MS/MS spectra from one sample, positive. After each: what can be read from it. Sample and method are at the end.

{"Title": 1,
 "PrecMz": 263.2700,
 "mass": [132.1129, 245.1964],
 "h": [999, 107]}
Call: Ion formula probably C14H35N2O2+. A better scan would help confirm this. Some main peaks are unassigned, so the spectrum may be mixed. Retention 25.5 min.

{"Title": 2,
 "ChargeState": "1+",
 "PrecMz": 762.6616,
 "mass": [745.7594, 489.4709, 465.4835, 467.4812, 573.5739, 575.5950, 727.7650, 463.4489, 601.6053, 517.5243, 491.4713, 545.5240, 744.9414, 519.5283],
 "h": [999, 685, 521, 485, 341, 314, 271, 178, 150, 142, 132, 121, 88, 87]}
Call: Composition C47H88NO6+; not identified further. A better scan would help confirm this. Retention 25.6 min.

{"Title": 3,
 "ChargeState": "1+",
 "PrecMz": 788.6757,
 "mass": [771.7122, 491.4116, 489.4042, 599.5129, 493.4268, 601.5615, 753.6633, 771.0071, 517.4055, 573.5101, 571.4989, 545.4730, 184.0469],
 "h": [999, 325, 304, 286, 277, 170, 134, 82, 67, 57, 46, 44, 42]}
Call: Composition C49H90NO6+; not identified further. Likely class: Glycerolipids. Retention 25.6 min.
Peak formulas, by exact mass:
491.4116: C31H55O4+
493.4268: C31H57O4+
573.5101: C34H69O6+
753.6633: C49H87NO4+•

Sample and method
Sample origin: Homo sapiens
Mass spectrometer: LTQ Velos ETD
Clinical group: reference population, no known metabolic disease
Method: LC-MS/MS lipidomics positive mode
Material: blood plasma
Title: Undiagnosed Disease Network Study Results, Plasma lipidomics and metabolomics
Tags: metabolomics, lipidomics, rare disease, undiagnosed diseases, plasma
